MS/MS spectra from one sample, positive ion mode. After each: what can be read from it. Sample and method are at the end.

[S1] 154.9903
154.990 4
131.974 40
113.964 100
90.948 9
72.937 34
Likely inorganic or metal-containing ion. tR 157 s.

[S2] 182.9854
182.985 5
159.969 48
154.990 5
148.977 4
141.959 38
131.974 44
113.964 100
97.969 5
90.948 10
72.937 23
Likely inorganic or metal-containing ion. tR 158 s.

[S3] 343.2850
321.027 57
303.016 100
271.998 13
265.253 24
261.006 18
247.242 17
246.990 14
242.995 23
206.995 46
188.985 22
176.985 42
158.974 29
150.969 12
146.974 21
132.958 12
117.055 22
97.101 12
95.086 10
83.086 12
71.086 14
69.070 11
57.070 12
Tentative composition C20H39O4+. This scan alone may not settle the call. Much of the strong signal is not assigned to this ion. tR 158 s.

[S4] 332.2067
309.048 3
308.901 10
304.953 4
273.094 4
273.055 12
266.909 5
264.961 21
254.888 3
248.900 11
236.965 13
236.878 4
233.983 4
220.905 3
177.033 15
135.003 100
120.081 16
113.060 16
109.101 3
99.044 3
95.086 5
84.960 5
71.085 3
By mass alone: 120.081 C8H10N+, 113.060 C6H9O2+. Possible markers: 120.081 (phenylalanine immonium). Formula: undetermined. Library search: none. tR 158 s.

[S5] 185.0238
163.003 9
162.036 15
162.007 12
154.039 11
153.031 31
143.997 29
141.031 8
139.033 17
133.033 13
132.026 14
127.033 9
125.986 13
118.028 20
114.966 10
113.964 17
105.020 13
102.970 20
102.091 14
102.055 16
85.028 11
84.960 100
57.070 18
Formula: undetermined. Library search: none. tR 159 s.

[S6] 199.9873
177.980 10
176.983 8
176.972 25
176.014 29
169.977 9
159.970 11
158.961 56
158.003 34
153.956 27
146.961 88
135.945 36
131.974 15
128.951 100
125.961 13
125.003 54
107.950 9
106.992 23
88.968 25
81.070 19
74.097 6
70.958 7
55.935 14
Reads as iron adduct ion (FeC5H8N2O3+). tR 159 s.

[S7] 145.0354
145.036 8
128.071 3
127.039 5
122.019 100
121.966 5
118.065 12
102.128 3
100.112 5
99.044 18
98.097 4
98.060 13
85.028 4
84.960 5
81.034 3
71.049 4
By mass alone: 99.044 C5H7O2+. Formula: undetermined. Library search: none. tR 161 s.

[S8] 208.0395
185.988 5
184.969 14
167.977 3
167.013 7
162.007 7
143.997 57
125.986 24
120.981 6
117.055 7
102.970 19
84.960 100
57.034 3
Likely inorganic or metal-containing ion. tR 161 s.

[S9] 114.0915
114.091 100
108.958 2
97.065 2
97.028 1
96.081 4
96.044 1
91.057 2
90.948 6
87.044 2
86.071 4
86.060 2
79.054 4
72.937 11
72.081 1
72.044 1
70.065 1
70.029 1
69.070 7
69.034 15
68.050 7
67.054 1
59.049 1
Tentatively Caprolactam, OC1=NCCCCC1 (C6H11NO, [M+H]+). tR 162 s.
Peak assignments: 59.049 C3H7O+ loss of C3H5N; 67.054 C5H7+ loss of CH5NO; 68.050 C4H6N+ loss of C2H6O; 69.034 C4H5O+ loss of C2H7N; 69.070 C5H9+ loss of CH3NO; 70.029 C3H4NO+ loss of C3H8; 70.065 C4H8N+ loss of C2H4O; 72.044 C3H6NO+ loss of C3H6; 72.081 C4H10N+ loss of C2H2O; 79.054 C6H7+ loss of H2O + NH3; 86.060 C4H8NO+ loss of C2H4; 96.081 C6H10N+ loss of H2O; 97.065 C6H9O+ loss of NH3; 114.091 precursor
Structure candidates, most likely first: Caprolactam, OC1=NCCCCC1 as [M+H]+, p=66%; Aminocaproic acid, NCCCCCC(=O)O as [M+H-H2O]+, p=4%; other, p=30%

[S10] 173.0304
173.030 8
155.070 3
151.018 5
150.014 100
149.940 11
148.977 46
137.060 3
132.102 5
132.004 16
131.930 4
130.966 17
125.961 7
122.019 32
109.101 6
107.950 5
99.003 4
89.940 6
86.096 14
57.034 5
Formula: undetermined. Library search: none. tR 163 s.

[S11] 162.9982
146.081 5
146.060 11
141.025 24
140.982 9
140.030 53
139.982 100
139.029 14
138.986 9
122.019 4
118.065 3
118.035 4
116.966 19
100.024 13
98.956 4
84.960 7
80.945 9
Likely inorganic or metal-containing ion. tR 163 s.

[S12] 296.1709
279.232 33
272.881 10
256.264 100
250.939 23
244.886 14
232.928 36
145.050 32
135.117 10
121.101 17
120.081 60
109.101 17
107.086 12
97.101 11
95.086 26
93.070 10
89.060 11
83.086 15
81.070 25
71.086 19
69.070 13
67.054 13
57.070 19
By mass alone: 97.101 C7H13+, 95.086 C7H11+, 93.070 C7H9+, 89.060 C4H9O2+, 83.086 C6H11+, 81.070 C6H9+, 71.086 C5H11+, 69.070 C5H9+, 67.054 C5H7+, 57.070 C4H9+. Formula: undetermined. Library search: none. tR 163 s.

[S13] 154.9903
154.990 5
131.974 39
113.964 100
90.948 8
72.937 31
Likely inorganic or metal-containing ion. tR 163 s.

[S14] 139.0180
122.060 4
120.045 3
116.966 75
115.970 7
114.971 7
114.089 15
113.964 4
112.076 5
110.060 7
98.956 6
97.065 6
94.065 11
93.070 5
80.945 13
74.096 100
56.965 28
Formula: undetermined. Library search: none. tR 164 s.

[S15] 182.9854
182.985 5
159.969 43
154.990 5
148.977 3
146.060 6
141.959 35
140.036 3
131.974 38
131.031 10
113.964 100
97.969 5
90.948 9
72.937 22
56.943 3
Likely inorganic or metal-containing ion. tR 164 s.

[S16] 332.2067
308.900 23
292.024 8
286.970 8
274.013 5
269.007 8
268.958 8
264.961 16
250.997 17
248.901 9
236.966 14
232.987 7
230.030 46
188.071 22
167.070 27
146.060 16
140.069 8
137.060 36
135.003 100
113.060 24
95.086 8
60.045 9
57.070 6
By mass alone: 113.060 C6H9O2+, 95.086 C7H11+, 60.045 C2H6NO+, 57.070 C4H9+. Formula: undetermined. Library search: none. tR 164 s.

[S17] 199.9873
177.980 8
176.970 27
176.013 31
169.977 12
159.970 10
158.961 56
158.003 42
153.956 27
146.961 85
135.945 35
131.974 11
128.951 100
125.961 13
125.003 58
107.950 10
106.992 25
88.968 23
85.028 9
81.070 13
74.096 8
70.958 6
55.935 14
Reads as iron adduct ion (FeC5H8N2O3+). tR 165 s.

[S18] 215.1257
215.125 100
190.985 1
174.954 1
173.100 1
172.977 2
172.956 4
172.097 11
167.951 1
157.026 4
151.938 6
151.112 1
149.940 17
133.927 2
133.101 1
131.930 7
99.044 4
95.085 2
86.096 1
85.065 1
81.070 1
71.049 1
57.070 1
Tentative composition C9H20NaO4+. The call may need more than this one scan. tR 166 s.

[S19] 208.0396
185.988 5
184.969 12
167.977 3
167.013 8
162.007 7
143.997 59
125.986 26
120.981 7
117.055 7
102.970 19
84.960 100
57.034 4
Reads as calcium adduct ion (CaC7H10N3O2+). tR 167 s.

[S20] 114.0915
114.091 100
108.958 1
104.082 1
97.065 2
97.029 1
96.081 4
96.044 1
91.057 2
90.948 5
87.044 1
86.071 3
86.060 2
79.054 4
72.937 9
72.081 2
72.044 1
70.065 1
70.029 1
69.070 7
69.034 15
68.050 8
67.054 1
Tentatively Caprolactam, OC1=NCCCCC1 (C6H11NO, [M+H]+). tR 167 s.
Peak assignments: 67.054 C5H7+ loss of CH5NO; 68.050 C4H6N+ loss of C2H6O; 69.034 C4H5O+ loss of C2H7N; 69.070 C5H9+ loss of CH3NO; 70.029 C3H4NO+ loss of C3H8; 70.065 C4H8N+ loss of C2H4O; 72.044 C3H6NO+ loss of C3H6; 72.081 C4H10N+ loss of C2H2O; 79.054 C6H7+ loss of H2O + NH3; 86.060 C4H8NO+ loss of C2H4; 96.081 C6H10N+ loss of H2O; 97.065 C6H9O+ loss of NH3; 114.091 precursor
Structure candidates, most likely first: Caprolactam, OC1=NCCCCC1 as [M+H]+, p=66%; Aminocaproic acid, NCCCCCC(=O)O as [M+H-H2O]+, p=4%; other, p=30%

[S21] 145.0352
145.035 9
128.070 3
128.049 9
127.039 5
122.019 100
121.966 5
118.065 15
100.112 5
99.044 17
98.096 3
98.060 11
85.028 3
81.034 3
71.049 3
By mass alone: 99.044 C5H7O2+. Formula: undetermined. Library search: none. tR 168 s.

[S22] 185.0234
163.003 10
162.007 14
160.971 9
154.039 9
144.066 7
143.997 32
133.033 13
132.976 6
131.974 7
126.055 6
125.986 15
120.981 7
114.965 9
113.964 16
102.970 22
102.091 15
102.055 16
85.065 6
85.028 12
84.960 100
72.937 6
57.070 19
Formula: undetermined. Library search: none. tR 168 s.

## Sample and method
Organism: Baboon
MS platform: Q Exactive
Study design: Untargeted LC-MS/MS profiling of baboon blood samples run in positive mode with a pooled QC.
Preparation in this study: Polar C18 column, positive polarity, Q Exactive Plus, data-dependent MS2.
This injection: method: Polar C18, positive polarity, Q Exactive Plus, ddMS2; material: blood
Data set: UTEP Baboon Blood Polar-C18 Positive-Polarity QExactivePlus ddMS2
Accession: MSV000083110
